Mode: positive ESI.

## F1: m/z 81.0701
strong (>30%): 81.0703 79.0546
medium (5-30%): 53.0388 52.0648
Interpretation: Tentative composition C6H9+. Eluted at 2.7 min. CE 35.

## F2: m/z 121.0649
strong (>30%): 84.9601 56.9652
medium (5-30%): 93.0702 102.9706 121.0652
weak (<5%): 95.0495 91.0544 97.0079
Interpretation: Tentative composition C8H9O+. This spectrum alone may not be enough to confirm it. Much of the strong signal is not assigned to this ion. The spectrum may be mixed. Eluted at 2.7 min. CE 35.

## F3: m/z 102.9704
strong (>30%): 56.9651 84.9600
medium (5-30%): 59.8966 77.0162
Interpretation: Reads as inorganic or metal-containing ion. Eluted at 2.7 min. CE 35.

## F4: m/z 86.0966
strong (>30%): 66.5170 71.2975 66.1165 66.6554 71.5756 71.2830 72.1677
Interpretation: The ion is C5H12N+. May be an in-source fragment. Much of the strong signal is not assigned to this ion. Eluted at 2.7 min. CE 35.

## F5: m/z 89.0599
strong (>30%): 61.0288 [C2H5O2+ (loss of C2H4)]
weak (<5%): 72.0811 51.8706 66.5619 85.1896 51.6931 50.3839
Interpretation: [M+H]+ of C4H8O2; a weak lead is Ethyl acetate, CCOC(C)=O or something close to it. Eluted at 2.7 min. CE 35.
Structure candidates for C4H8O2 [M+H]+, most likely first: Ethyl acetate, CCOC(C)=O, p=0.48 | none of these, p=0.52

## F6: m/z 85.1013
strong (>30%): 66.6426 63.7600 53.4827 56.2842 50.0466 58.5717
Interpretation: The ion is C6H13+. A better scan would help confirm this. Much of the strong signal is not assigned to this ion. The spectrum may be mixed. Eluted at 2.7 min. CE 35.

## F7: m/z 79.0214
strong (>30%): 63.9981 79.0216 [C2H7OS+ (precursor)]
medium (5-30%): 61.0109 [C2H5S+ (loss of H2O)] 62.9902 [CH3OS+ (loss of CH4)] 66.8002 51.8267 56.1769 55.7958 57.5531 58.4864 51.8387 62.8237 50.7003 50.6369
Interpretation: Best structure, with high confidence: Dimethyl sulfoxide, C[S+](C)[O-] (C2H6OS, [M+H]+). Eluted at 2.7 min. CE 35.
Structure candidates for C2H6OS [M+H]+, most likely first: Dimethyl sulfoxide, C[S+](C)[O-], p=0.91 | none of these, p=0.09

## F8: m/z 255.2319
strong (>30%): 69.0701 [C5H9+] 57.0701 [C4H9+] 81.0702 [C6H9+] 55.0544 [C4H7+] 135.1172 [C10H15+] 97.1015 [C7H13+] 71.0859 [C5H11+] 149.9911 79.0545 [C6H7+] 67.0545 [C5H7+]
medium (5-30%): 150.0083 83.0858 [C6H11+] 109.1015 [C8H13+] 148.1240 176.0440 195.0961 149.9997 81.9529 149.9736 68.0322 103.9409 85.1013 [C6H13+]
Interpretation: Likely formula C16H30O2 ([M+H]+, ion C16H31O2+). Eluted at 2.7 min. CE 35.

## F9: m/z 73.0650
strong (>30%): 55.0545 [C4H7+ (loss of H2O)] 73.0650 [C4H9O+ (precursor)]
medium (5-30%): 58.5099 56.9615 56.1653 54.3289 52.0603 54.0348
Interpretation: Likely formula C4H8O ([M+H]+, ion C4H9O+). Eluted at 2.7 min. CE 35.
Structure candidates for C4H8O [M+H]+, most likely first: 2-methylpropanal, CC(C)C=O, p=0.37 | Butanone, CCC(C)=O, p=0.14 | Butanal, CCCC=O, p=0.11 | Cyclopropylmethanol, OCC1CC1, p=0.03 | none of these, p=0.35

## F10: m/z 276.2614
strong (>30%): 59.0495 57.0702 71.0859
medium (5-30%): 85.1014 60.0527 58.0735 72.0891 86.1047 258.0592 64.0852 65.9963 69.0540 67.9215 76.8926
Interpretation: Likely formula C16H34O3 ([M+H]+, ion C16H35O3+). What was isolated is the M+1 isotope of that ion. Eluted at 2.7 min. CE 35.

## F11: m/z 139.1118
strong (>30%): 69.0339 [C4H5O+ (loss of C5H10)] 139.1123 [C9H15O+ (precursor)] 84.9602
medium (5-30%): 83.0495 [C5H7O+ (loss of C4H8)] 111.0237 56.9651 97.0082 69.0702 [C5H9+ (loss of C4H6O)] 97.0651 [C6H9O+ (loss of C3H6)] 95.0494 [C6H7O+ (loss of C3H8)] 121.1015 [C9H13+ (loss of H2O)] 55.0545 [C4H7+ (loss of C5H8O)] 93.0702 [C7H9+ (loss of C2H6O)] 79.0545 [C6H7+ (loss of C3H8O)] 95.0858 [C7H11+ (loss of C2H4O)] 102.9706 81.0701 [C6H9+ (loss of C3H6O)] 91.0545 [C7H7+ (loss of C2H8O)] 82.0735 78.9972 60.9868
weak (<5%): 83.0858 [C6H11+ (loss of C3H4O)]
Interpretation: Likely formula C9H14O ([M+H]+, ion C9H15O+). Likely class: Organooxygen compounds. Eluted at 2.7 min. CE 35.
Structure candidates for C9H14O [M+H]+, most likely first: Isophorone, CC1=CC(=O)CC(C)(C)C1, p=0.49 | 3,4,5-trimethylcyclohex-2-en-1-one, CC1=CC(=O)CC(C)C1C, p=0.09 | 3,5-dimethylcyclohept-2-en-1-one, CC1=CC(=O)CCC(C)C1, p=0.05 | 5-ethyl-3-methylcyclohex-2-en-1-one, CCC1CC(=O)C=C(C)C1, p=0.05 | none of these, p=0.32

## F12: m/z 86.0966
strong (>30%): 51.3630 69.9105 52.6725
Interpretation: The ion is C5H12N+. May be an in-source fragment. Much of the strong signal is not assigned to this ion. Eluted at 2.8 min. CE 35.

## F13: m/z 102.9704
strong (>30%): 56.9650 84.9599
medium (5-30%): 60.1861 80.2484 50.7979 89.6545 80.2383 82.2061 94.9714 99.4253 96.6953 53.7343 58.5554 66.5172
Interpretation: Reads as inorganic or metal-containing ion. A better scan would help confirm this. Eluted at 2.8 min. CE 35.

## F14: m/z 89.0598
strong (>30%): 61.0288 [C2H5O2+ (loss of C2H4)]
weak (<5%): 85.9352 50.9305
Interpretation: The ion is C4H9O2+. A better scan would help confirm this. Eluted at 2.8 min. CE 35.
Structure candidates for C4H8O2 [M+H]+, most likely first: Ethyl acetate, CCOC(C)=O, p=0.36 | Isopropyl formate, CC(C)OC=O, p=0.03 | none of these, p=0.61

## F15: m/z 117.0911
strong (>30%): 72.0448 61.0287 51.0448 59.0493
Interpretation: The ion is C6H13O2+. Eluted at 2.8 min. CE 35.

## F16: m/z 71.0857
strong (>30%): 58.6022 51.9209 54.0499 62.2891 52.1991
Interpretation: Tentative composition C5H11+. May be an in-source fragment. Much of the strong signal is not assigned to this ion. Eluted at 2.8 min. CE 35.

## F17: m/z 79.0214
strong (>30%): 63.9981 79.0217 [C2H7OS+ (precursor)]
medium (5-30%): 61.0109 [C2H5S+ (loss of H2O)] 51.5217 55.3207 61.0284
Interpretation: Tentatively Dimethyl sulfoxide, C[S+](C)[O-] (C2H6OS, [M+H]+). Eluted at 2.8 min. CE 35.
Structure candidates for C2H6OS [M+H]+, most likely first: Dimethyl sulfoxide, C[S+](C)[O-], p=0.51 | 2-Mercaptoethanol, OCCS, p=0.11 | 1-sulfanylethanol, CC(O)S, p=0.04 | none of these, p=0.34

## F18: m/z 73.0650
strong (>30%): 55.0546 [C4H7+ (loss of H2O)] 73.0650 [C4H9O+ (precursor)]
medium (5-30%): 60.9162
Interpretation: The ion is C4H9O+. Eluted at 2.8 min. CE 35.
Structure candidates for C4H8O [M+H]+, most likely first: 2-methylpropanal, CC(C)C=O, p=0.14 | Butanone, CCC(C)=O, p=0.07 | Butanal, CCCC=O, p=0.03 | none of these, p=0.76

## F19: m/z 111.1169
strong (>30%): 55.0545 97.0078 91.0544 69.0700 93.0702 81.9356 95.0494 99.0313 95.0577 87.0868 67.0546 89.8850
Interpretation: The ion is C8H15+. Much of the strong signal is not assigned to this ion. The spectrum may be mixed. Eluted at 2.8 min. CE 35.

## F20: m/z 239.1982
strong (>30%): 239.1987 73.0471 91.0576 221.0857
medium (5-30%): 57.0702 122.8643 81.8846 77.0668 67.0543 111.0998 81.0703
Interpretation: Reads as siloxane background ion. Eluted at 2.8 min. CE 35.

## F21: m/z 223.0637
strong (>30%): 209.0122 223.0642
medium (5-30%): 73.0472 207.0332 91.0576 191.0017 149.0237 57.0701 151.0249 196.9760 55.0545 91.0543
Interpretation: Reads as metal adduct ion. Eluted at 2.8 min. CE 35.

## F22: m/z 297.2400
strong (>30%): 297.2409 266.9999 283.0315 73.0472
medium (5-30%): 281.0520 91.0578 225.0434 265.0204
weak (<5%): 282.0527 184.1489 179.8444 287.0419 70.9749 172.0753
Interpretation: The ion is C16H34NaO3+. Another ion of the same compound would help confirm this. Much of the strong signal is not assigned to this ion. The spectrum may be mixed. Eluted at 2.8 min. CE 35.

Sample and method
Organism or sample type: Vibrio cholerae
MS platform: Thermo Fusion Orbitrap
This injection: material: bacterial cells; method: rp pos; strain: N16961 background; sample source: Bacterial origin; factor: mutanat
Study: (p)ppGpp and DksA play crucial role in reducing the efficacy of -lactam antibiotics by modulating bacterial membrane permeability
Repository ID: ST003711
